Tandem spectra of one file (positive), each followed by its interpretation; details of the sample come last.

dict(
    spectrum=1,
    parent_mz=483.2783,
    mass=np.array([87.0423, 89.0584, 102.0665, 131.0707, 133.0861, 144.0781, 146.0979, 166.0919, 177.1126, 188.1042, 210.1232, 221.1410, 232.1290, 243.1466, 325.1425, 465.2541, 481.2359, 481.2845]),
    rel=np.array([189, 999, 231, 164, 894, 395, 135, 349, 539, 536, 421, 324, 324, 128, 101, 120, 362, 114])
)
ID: Low-mass fragments fit 133.0861 C6H13O3+, 131.0707 C6H11O3+. Often a marker: 133.0861 (polyethylene glycol unit); isomers are possible. No confident formula. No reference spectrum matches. tR 3.3 min.

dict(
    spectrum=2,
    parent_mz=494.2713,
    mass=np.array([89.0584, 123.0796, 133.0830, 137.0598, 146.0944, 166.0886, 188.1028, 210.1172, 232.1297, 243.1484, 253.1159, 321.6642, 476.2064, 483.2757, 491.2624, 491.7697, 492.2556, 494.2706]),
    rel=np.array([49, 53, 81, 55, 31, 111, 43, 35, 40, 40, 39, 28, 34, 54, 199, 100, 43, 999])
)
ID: Best ion formula, uncertain: C24H41NNaO8+. Another ion of the same compound would help confirm this. tR 3.3 min.

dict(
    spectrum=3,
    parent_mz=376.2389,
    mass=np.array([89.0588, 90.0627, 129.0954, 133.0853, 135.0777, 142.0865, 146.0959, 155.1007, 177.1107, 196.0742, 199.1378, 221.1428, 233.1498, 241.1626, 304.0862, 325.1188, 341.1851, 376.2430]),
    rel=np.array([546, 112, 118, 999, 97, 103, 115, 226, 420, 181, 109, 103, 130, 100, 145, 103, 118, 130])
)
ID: Low-mass fragments fit 146.0959 C10H12N+, 142.0865 C7H12NO2+. No confident formula. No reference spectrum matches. tR 3.3 min.

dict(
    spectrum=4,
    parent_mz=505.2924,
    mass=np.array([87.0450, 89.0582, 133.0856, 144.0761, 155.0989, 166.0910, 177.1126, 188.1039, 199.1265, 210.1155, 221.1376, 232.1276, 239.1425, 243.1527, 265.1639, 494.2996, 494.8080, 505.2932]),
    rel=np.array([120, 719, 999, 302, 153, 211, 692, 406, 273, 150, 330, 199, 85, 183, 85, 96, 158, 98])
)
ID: Low-mass fragments fit 144.0761 C5H10N3O2+, 133.0856 C6H13O3+. Often a marker: 133.0856 (polyethylene glycol unit); isomers are possible. No confident formula. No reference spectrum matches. tR 3.3 min.

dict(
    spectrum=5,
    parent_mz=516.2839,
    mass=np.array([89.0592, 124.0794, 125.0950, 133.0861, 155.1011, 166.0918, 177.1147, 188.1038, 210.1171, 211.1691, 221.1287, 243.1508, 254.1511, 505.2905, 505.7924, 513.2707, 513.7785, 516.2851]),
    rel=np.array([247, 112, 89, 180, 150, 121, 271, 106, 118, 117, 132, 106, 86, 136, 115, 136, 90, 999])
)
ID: Best ion formula, uncertain: C22H46NO10S+. A better scan would help confirm this. tR 3.3 min.

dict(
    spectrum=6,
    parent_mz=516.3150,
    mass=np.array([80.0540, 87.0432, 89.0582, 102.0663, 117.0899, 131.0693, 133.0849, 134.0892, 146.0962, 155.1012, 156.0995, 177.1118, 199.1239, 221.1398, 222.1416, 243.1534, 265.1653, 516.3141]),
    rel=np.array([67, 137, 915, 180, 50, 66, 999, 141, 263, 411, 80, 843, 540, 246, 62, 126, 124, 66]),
    ann=["", "C4H7O2+", "", "", "C6H13O2+", "C6H11O3+", "C6H13O3+", "", "C10H12N+", "", "", "", "", "C13H19NO2+•", "", "", "C12H25O6+", "precursor"]
)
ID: Best ion formula, uncertain: C26H46NO9+. A better scan would help confirm this. tR 3.3 min.

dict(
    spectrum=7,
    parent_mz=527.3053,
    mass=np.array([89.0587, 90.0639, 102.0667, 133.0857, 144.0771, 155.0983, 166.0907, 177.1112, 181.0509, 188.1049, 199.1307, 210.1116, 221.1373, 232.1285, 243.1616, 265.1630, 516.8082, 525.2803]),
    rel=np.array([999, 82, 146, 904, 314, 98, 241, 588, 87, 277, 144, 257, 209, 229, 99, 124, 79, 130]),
    ann=["C4H9O2+", "", "", "C6H13O3+", "", "", "", "", "", "", "", "", "C10H21O5+", "", "", "C12H25O6+", "", ""]
)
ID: Best ion formula, uncertain: C24H47O12+. A better scan would help confirm this. tR 3.3 min.

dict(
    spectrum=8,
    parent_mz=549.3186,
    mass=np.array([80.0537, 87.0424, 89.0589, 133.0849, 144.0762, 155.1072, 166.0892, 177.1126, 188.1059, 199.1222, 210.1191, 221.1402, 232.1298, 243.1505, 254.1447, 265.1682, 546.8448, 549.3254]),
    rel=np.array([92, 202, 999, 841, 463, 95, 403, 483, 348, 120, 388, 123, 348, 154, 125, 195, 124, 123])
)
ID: Low-mass fragments fit 144.0762 C5H10N3O2+, 89.0589 C4H9O2+. Often a marker: 89.0589 (polyethylene glycol unit); isomers are possible. No confident formula. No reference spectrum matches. tR 3.4 min.

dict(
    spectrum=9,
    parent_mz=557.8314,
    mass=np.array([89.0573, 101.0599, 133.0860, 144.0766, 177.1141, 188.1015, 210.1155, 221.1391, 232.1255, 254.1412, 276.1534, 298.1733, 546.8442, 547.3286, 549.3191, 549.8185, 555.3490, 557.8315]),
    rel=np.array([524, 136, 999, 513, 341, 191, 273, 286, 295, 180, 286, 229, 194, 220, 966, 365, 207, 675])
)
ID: Low-mass fragments fit 144.0766 C5H10N3O2+, 133.0860 C6H13O3+, 101.0599 C5H9O2+. Often a marker: 133.0860 (polyethylene glycol unit); isomers are possible. No confident formula. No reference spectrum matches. tR 3.4 min.

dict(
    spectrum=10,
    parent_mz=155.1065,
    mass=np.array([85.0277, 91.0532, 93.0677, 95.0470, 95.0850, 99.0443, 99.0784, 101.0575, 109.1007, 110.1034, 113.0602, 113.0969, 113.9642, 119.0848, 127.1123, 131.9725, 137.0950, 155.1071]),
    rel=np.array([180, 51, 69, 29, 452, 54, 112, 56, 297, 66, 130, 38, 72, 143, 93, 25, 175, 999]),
    ann=["C4H5O2+", "C7H7+", "", "", "C7H11+", "C5H7O2+", "", "", "C8H13+", "", "C6H9O2+", "", "", "C9H11+", "C8H15O+", "", "C9H13O+", "precursor"]
)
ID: Best ion formula, uncertain: C9H15O2+. A better scan would help confirm this. tR 3.4 min.

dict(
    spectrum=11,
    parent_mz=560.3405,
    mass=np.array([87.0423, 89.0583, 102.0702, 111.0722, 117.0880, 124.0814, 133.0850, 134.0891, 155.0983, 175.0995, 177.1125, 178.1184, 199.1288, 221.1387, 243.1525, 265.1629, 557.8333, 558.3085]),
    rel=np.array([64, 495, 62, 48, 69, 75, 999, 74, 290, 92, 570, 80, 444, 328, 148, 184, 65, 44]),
    ann=["", "", "", "", "", "", "C6H13O3+", "", "", "", "", "", "", "C10H21O5+", "", "C12H25O6+", "", ""]
)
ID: Best ion formula, uncertain: C28H50NO10+. A better scan would help confirm this. tR 3.4 min.

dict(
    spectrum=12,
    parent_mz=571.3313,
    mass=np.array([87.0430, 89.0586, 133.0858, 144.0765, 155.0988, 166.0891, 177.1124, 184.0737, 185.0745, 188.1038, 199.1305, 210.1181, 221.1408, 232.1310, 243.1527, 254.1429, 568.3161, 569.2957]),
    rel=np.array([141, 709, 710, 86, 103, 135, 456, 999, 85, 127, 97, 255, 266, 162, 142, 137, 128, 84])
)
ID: Low-mass fragments fit 144.0765 C5H10N3O2+, 133.0858 C6H13O3+. Often a marker: 133.0858 (polyethylene glycol unit); isomers are possible. No confident formula. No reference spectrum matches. tR 3.4 min.

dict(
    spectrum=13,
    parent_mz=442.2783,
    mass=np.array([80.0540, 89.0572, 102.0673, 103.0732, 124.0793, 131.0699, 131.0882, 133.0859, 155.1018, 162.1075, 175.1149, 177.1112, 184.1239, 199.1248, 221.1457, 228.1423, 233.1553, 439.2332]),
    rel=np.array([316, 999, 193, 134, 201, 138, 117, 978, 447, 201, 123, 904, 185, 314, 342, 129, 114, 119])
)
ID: Best ion formula, uncertain: C23H40NO7+. A better scan would help confirm this. Some main peaks are unassigned, so the spectrum may be mixed. tR 3.4 min.

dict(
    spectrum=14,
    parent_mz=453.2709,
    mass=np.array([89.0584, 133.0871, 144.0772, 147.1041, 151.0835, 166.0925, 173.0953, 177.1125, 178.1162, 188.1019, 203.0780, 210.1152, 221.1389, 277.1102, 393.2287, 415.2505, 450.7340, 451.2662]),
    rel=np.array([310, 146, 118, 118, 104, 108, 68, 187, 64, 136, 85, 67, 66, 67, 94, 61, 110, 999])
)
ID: Best ion formula, uncertain: C21H41O10+. A better scan would help confirm this. tR 3.4 min.

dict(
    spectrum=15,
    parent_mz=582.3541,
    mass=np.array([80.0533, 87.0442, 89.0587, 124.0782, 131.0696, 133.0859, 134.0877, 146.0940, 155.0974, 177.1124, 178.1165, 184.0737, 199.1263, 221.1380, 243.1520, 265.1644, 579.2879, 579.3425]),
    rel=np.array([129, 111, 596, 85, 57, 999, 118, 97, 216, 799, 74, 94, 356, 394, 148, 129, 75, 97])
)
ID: Low-mass fragments fit 133.0859 C6H13O3+, 87.0442 C4H7O2+. Often a marker: 133.0859 (polyethylene glycol unit); isomers are possible. No confident formula. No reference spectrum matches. tR 3.4 min.

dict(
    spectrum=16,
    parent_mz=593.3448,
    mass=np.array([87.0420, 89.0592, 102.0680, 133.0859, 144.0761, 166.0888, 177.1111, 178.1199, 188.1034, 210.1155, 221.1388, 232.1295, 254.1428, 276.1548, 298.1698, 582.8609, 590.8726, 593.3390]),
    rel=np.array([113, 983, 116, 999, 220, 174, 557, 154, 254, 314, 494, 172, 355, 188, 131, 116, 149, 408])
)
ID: Low-mass fragments fit 144.0761 C5H10N3O2+, 133.0859 C6H13O3+, 89.0592 C4H9O2+. Often a marker: 133.0859 (polyethylene glycol unit), 89.0592 (polyethylene glycol unit); isomers are possible. No confident formula. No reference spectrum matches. tR 3.4 min.

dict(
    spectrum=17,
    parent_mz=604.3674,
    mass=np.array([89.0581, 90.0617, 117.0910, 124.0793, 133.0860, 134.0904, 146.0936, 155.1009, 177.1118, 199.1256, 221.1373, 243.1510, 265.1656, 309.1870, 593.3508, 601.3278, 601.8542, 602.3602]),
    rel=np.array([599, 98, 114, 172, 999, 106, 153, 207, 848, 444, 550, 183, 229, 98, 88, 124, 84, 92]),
    ann=["", "", "C6H13O2+", "", "C6H13O3+", "", "", "", "", "", "C10H21O5+", "", "C15H23NO3+•", "", "", "", "", ""]
)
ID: Best ion formula, uncertain: C30H54NO11+. A better scan would help confirm this. tR 3.5 min.

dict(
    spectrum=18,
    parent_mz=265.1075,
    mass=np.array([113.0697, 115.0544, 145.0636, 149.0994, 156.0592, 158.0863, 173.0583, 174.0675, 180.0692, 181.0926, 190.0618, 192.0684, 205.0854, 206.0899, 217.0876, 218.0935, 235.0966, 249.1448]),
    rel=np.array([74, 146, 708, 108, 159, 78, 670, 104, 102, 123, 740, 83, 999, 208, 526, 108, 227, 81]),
    ann=["", "C9H7+", "C10H9O+", "", "", "", "", "C11H10O2+•", "", "", "C11H10O3+•", "", "C12H13O3+", "", "", "", "C13H15O4+", ""]
)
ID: Composition C14H17O5+; not identified further. A better scan would help confirm this. tR 3.5 min.

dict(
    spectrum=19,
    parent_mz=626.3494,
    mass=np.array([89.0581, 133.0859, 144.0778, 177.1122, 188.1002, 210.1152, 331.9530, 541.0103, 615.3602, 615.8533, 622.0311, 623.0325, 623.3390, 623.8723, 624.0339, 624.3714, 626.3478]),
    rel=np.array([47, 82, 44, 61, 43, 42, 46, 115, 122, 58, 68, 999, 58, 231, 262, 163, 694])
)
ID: Best ion formula, uncertain: C30H53NNaO11+. Another ion of the same compound would help confirm this. Some main peaks are unassigned, so the spectrum may be mixed. tR 3.5 min.

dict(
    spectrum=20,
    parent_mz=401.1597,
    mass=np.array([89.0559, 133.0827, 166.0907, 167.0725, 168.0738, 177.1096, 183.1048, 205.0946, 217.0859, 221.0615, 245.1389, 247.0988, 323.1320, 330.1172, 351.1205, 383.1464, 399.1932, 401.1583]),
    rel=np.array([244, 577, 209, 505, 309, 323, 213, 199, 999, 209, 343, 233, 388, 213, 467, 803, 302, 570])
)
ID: Composition C22H25O7+; not identified further. tR 3.5 min.

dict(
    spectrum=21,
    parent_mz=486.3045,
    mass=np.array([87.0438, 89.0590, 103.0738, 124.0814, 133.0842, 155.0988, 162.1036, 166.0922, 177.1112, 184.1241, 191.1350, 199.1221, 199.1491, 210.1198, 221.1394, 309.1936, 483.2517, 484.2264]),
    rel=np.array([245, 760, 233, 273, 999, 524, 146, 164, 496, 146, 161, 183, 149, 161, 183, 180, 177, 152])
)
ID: Best ion formula, uncertain: C25H44NO8+. A better scan would help confirm this. tR 3.5 min.

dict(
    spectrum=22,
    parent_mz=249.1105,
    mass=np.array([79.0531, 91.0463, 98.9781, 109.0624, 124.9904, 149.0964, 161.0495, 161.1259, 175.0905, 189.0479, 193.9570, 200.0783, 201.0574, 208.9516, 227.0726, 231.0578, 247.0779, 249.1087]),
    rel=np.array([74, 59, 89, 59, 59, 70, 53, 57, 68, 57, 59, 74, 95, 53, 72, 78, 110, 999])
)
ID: Best ion formula, uncertain: C12H18NaO4+. A better scan would help confirm this. tR 3.5 min.

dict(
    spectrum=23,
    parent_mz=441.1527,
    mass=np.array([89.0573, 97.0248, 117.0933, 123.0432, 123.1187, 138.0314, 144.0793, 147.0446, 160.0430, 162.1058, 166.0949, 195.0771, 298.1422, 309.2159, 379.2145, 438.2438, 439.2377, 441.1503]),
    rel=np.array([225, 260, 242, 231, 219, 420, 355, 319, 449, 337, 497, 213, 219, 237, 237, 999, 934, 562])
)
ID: Best ion formula, uncertain: C22H26NaO8+. A better scan would help confirm this. tR 3.5 min.

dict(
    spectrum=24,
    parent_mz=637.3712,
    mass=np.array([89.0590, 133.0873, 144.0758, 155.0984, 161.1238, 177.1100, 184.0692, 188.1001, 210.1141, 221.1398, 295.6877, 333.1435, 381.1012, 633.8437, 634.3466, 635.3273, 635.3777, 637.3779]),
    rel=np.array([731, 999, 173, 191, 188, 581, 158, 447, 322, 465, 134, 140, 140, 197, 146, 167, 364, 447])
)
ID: Low-mass fragments fit 144.0758 C5H10N3O2+, 89.0590 C4H9O2+. Often a marker: 89.0590 (polyethylene glycol unit); isomers are possible. No confident formula. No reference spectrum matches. tR 3.5 min.

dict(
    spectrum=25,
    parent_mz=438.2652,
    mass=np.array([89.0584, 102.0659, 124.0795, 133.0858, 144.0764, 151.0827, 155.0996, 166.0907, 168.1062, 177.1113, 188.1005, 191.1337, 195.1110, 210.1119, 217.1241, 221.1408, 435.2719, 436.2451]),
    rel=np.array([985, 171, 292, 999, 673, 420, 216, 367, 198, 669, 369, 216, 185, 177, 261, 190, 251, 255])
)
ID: Low-mass fragments fit 144.0764 C5H10N3O2+, 133.0858 C6H13O3+, 102.0659 C3H8N3O+. Often a marker: 133.0858 (polyethylene glycol unit); isomers are possible. No confident formula. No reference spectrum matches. tR 3.5 min.
